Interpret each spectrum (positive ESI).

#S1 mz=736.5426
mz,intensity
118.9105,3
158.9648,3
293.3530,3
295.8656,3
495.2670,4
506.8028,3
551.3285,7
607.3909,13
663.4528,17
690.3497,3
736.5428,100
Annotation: Ranked ion formulas (unconfirmed): C46H75NO4P+ (score 0.25, explains 54%). Eluted at 12.8 min. Energy setting: 21.

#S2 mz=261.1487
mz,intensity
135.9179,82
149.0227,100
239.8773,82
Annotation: Tentative composition C16H21O3+. Eluted at 12.9 min. Energy setting: 21.

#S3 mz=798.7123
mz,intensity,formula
165.1864,15,
167.7917,13,
244.7233,13,
369.3515,100,C27H45+
500.5859,15,
721.7896,13,
Annotation: Tentatively the lipid CE 28:6 (C55H88O2, [M+NH4]+). The spectrum may be mixed. Eluted at 13.0 min. Energy setting: 21.

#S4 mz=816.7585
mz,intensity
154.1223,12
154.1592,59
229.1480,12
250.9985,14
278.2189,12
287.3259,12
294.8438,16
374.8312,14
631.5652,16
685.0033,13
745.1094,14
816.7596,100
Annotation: Not annotated. Eluted at 13.1 min. Energy setting: 21.

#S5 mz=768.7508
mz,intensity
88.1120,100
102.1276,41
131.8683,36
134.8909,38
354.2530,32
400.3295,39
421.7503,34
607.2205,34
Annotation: Tentative composition C52H96NO2+. What was isolated is the M+2 isotope of that ion. Eluted at 13.2 min. Energy setting: 21.

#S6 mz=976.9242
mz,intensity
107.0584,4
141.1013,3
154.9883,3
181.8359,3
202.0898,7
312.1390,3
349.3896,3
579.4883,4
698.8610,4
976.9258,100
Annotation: Tentative composition C62H122NO6+. This scan alone may not settle the call. Eluted at 13.4 min. Energy setting: 21.

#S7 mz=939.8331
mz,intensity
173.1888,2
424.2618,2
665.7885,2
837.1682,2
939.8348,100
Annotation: Tentative composition C59H112NaO6+. Another ion of the same compound would help confirm this. Eluted at 13.4 min. Energy setting: 21.

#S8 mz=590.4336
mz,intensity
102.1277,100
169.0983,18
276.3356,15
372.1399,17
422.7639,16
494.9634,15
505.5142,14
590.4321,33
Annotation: Ranked ion formulas (unconfirmed): C35H61NO4P+ (score 0.11, explains 42%). The spectrum may be mixed. Eluted at 13.8 min. Energy setting: 21.

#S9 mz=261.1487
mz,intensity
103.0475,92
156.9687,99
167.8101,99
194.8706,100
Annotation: Tentative composition C16H21O3+. This scan alone may not settle the call. Eluted at 14.0 min. Energy setting: 21.

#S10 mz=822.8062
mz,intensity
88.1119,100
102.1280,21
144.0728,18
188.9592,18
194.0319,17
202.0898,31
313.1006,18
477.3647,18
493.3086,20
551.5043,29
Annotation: Unknown. Eluted at 14.1 min. Energy setting: 21.

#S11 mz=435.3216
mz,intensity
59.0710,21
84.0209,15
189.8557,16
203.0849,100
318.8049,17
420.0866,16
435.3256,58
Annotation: Ranked ion formulas (unconfirmed): C25H43N2O4+ (score 0.48, explains 45%). Eluted at 14.1 min. Energy setting: 21.

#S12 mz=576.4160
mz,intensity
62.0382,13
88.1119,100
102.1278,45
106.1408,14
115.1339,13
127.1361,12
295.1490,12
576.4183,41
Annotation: Ranked ion formulas (unconfirmed): C36H54N3O3+ (score 0.08, explains 49%). Eluted at 14.2 min. Energy setting: 21.

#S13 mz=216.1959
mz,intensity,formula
70.8793,16,
99.9301,19,
126.1278,20,C8H16N+ loss of C4H10O2
137.0701,19,
157.9791,19,
184.1695,100,C11H22NO+ loss of CH4O
198.1852,57,C12H24NO+ loss of H2O
203.1048,18,
216.1956,95,C12H26NO2+ (precursor)
Annotation: Ion C12H26NO2+, likely [M+H]+ of C12H25NO2; structure open. Eluted at 14.4 min. Energy setting: 21.

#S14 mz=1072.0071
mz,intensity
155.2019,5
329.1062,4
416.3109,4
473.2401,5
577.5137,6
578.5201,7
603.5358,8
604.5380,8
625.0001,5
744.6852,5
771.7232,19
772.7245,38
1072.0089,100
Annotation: The ion is C69H132NO6+. What was isolated is the M+1 isotope of that ion. Eluted at 14.6 min. Energy setting: 21.

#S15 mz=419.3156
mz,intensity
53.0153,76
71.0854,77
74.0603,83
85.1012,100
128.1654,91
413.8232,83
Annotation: Ion C26H43O4+, likely [M+H]+ of C26H42O4; structure open. Some main peaks are unassigned, so the spectrum may be mixed. Eluted at 15.6 min. Energy setting: 21.

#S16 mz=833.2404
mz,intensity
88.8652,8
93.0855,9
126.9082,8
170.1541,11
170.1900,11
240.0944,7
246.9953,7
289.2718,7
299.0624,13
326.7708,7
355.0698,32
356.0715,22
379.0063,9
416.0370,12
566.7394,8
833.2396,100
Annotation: No confident match or formula. Eluted at 16.3 min. Energy setting: 21.

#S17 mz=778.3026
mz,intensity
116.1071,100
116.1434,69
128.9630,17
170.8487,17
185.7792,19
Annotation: No annotation. Eluted at 16.4 min. Energy setting: 21.

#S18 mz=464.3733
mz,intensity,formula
74.0965,100,C4H12N+
464.3747,8,C28H50NO4+ (precursor)
Annotation: Tentative composition C28H50NO4+. Eluted at 16.8 min. Energy setting: 21.

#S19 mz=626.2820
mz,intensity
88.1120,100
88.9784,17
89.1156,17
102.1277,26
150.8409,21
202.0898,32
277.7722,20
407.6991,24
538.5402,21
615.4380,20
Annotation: No confident match or formula. Eluted at 16.8 min. Energy setting: 21.

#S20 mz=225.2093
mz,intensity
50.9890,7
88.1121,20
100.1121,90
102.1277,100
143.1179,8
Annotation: No annotation. The spectrum may be mixed. Eluted at 17.0 min. Energy setting: 21.

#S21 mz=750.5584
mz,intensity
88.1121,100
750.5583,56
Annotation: Ranked ion formulas (unconfirmed): C47H77NO4P+ (score 0.39, explains 100%). Eluted at 17.1 min. Energy setting: 21.

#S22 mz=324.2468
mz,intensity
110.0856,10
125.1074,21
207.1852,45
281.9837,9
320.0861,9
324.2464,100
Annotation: Ranked ion formulas (unconfirmed): C18H34N3S+ (score 0.37, explains 55%). Eluted at 17.2 min. Energy setting: 21.

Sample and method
Sample origin: Homo sapiens; human cytomegalovirus
Acquired on: Thermo Orbitrap Exploris 240
Study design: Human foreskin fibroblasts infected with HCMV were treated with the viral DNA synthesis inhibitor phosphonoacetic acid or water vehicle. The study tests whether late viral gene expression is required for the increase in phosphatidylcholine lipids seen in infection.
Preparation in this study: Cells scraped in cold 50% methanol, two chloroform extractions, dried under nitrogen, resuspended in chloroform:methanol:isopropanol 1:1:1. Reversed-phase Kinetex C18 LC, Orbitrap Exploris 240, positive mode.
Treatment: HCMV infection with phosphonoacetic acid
Method: positive mode, reversed phase C18
Strain: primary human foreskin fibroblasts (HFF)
Time: 72 hours post infection
Dose: 100 ug/mL
Material: cultured primary fibroblast cells
Project: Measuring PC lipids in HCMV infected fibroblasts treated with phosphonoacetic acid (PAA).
